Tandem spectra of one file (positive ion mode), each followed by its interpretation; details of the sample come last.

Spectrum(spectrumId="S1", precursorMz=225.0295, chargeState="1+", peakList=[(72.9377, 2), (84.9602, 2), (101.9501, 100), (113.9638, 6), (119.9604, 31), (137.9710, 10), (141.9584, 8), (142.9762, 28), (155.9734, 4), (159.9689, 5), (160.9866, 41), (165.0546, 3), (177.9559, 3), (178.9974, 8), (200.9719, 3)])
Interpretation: Likely inorganic or metal-containing ion. Estimated probability 0.80. Observed at 32.5 min.

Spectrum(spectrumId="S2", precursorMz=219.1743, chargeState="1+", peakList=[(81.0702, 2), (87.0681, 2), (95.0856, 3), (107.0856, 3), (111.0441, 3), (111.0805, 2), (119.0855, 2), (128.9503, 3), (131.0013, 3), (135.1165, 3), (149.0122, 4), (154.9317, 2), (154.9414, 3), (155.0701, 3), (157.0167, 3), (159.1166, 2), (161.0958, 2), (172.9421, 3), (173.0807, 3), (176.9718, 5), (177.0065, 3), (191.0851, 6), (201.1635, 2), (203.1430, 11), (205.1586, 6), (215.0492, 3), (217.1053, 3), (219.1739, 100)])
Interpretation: Composition C15H23O+; not identified further. Observed at 32.5 min.

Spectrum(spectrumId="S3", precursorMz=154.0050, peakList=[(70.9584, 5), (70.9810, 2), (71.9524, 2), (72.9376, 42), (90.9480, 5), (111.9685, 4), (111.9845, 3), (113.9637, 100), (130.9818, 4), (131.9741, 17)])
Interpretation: Likely inorganic or metal-containing ion. Estimated probability 0.80. Observed at 32.5 min.

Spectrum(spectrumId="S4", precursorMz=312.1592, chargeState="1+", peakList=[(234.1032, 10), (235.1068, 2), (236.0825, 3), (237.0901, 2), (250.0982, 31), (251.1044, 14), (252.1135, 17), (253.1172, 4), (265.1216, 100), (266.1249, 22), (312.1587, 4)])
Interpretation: Composition C19H22NO3+; not identified further. Observed at 32.5 min.

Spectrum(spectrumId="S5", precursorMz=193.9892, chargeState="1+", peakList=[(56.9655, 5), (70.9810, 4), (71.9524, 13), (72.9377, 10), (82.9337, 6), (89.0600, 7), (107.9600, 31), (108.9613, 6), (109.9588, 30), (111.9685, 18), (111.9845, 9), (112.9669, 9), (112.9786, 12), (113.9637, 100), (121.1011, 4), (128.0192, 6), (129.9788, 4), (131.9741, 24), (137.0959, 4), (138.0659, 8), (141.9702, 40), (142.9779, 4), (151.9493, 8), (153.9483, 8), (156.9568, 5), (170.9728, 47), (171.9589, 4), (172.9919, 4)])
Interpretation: Likely inorganic or metal-containing ion. Estimated probability 0.80. Observed at 32.5 min.

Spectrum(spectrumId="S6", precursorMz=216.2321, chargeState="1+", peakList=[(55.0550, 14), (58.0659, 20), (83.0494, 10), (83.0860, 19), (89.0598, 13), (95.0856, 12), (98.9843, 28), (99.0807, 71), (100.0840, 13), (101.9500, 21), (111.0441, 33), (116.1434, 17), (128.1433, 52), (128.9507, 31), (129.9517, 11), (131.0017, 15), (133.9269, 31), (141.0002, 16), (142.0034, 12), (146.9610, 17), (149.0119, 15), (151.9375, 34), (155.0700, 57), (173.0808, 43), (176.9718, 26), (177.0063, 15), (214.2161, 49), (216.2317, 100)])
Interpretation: Ion C13H30NO+, likely [M+H]+ of C13H29NO; structure open. Much of the strong signal is not assigned to this ion. Observed at 32.5 min.

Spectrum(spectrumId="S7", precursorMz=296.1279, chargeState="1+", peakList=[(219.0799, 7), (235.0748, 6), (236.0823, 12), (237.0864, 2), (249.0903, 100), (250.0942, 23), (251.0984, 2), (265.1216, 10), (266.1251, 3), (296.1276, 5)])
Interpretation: Best ion formula, uncertain: C18H18NO3+. Observed at 32.5 min.

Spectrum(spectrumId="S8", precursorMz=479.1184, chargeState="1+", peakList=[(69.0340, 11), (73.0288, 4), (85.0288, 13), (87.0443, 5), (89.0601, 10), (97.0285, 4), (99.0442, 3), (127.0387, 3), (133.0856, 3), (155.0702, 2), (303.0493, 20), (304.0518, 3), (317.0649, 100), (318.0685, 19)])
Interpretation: Composition C22H23O12+; not identified further. Observed at 32.5 min.

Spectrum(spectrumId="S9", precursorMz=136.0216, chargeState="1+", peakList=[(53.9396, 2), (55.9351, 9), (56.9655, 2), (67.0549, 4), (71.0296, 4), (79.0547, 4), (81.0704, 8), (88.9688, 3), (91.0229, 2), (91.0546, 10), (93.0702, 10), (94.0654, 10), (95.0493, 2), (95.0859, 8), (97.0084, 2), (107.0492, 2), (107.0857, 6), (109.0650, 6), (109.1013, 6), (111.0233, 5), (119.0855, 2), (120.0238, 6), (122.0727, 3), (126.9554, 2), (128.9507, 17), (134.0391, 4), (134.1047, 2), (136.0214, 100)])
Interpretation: No confident formula. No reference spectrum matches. Observed at 32.6 min.

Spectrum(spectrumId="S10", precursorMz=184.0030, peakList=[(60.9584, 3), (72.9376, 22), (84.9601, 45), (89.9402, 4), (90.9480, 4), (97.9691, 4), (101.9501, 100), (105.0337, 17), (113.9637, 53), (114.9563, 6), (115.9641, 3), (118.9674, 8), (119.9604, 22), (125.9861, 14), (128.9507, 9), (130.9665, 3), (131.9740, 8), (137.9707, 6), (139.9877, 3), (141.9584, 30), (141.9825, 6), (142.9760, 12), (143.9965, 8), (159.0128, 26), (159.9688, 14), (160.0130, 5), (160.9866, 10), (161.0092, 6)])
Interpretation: Likely inorganic or metal-containing ion. Estimated probability 0.80. Observed at 32.6 min.

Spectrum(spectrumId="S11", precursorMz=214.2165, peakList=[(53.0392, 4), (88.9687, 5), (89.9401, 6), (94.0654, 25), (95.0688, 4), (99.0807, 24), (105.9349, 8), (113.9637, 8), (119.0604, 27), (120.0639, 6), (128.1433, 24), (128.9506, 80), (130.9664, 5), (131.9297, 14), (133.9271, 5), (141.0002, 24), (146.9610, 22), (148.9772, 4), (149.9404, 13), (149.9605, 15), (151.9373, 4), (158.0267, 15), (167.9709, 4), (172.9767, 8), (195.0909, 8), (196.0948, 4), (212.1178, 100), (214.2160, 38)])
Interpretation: Best ion formula, uncertain: C13H28NO+. Much of the strong signal is not assigned to this ion. Observed at 32.6 min.

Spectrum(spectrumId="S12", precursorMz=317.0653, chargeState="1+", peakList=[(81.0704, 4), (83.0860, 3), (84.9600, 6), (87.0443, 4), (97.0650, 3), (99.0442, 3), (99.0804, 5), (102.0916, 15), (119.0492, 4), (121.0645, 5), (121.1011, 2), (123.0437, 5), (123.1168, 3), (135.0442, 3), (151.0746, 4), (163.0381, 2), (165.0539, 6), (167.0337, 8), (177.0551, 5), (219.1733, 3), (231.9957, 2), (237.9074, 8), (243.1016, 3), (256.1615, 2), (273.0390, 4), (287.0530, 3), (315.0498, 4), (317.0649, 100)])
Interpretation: Best ion formula, uncertain: C16H13O7+. Observed at 32.6 min.

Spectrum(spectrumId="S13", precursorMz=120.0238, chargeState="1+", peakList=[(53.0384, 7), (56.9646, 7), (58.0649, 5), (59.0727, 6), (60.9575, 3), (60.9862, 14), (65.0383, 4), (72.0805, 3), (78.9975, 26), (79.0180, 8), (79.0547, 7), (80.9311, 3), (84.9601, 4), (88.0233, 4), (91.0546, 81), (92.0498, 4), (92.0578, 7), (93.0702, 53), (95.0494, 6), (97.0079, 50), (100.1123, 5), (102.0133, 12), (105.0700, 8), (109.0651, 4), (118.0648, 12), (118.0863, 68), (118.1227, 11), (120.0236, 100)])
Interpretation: Losses from the precursor: H2O to 102.0133. No confident formula. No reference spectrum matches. Observed at 32.6 min.

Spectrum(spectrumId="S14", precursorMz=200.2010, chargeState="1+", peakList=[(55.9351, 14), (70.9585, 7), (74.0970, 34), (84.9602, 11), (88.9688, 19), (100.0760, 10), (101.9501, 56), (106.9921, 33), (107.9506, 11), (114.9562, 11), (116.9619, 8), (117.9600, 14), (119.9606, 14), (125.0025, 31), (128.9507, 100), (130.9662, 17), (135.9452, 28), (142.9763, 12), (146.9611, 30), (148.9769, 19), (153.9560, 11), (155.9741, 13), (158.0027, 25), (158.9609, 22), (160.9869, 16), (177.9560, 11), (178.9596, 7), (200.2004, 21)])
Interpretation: Ion C12H26NO+, likely [M+H]+ of C12H25NO; structure open. Much of the strong signal is not assigned to this ion. Observed at 32.6 min.

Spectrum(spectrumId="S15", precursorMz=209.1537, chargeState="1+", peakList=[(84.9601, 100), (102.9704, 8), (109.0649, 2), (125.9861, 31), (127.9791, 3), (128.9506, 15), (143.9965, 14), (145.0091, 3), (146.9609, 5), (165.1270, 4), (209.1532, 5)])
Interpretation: Best ion formula, uncertain: C13H21O2+. This ion alone may not settle the call. Much of the strong signal is not assigned to this ion. Observed at 32.6 min.

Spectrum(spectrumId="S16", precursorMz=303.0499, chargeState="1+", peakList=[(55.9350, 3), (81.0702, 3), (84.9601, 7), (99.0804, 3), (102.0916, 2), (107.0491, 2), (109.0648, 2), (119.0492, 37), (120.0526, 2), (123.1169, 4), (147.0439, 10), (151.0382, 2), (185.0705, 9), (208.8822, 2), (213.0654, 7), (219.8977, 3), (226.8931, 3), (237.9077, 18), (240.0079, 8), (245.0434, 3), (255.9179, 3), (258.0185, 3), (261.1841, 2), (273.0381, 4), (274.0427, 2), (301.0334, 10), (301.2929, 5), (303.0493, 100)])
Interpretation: Composition C15H11O7+; not identified further. Possibly formed in the source. Observed at 32.6 min.

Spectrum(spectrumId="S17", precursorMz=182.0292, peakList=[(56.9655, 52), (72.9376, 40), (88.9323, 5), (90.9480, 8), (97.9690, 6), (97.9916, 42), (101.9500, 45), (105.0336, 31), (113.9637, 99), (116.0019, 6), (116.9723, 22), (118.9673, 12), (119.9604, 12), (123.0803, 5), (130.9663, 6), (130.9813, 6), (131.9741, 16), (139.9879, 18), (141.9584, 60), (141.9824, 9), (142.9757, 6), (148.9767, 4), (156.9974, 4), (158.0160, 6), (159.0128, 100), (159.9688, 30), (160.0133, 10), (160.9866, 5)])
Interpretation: Likely inorganic or metal-containing ion. Estimated probability 0.80. Observed at 32.6 min.

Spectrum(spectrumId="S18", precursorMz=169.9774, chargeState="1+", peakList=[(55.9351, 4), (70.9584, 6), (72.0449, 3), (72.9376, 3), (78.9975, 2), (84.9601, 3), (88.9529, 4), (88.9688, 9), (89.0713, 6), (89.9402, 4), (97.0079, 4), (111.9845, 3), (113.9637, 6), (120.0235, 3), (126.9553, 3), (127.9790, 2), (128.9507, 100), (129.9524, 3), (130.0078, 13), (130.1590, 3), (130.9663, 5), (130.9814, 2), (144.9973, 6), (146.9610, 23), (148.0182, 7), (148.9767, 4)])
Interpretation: Likely inorganic or metal-containing ion. Estimated probability 0.80. Observed at 32.6 min.

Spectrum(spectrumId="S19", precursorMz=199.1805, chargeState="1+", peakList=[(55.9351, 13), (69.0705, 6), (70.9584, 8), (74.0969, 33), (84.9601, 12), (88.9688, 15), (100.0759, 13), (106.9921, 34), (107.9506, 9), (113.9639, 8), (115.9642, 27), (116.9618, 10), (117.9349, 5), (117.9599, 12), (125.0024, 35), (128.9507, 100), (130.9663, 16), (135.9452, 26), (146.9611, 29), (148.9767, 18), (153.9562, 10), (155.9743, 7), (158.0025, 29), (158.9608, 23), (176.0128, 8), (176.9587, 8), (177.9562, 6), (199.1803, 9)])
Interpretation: Best ion formula, uncertain: C11H23N2O+. The call may need more than this one scan. Much of the strong signal is not assigned to this ion. Observed at 32.6 min.

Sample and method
Source: Nelumbo nucifera
Mass spectrometer: Q Exactive
Study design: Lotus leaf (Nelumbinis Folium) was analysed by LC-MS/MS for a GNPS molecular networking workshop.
Method: Q Exactive
Material: leaf
Study: Workshop molecular network
Tags: Lotus leaf (Nelumbinis Folium), GNPS
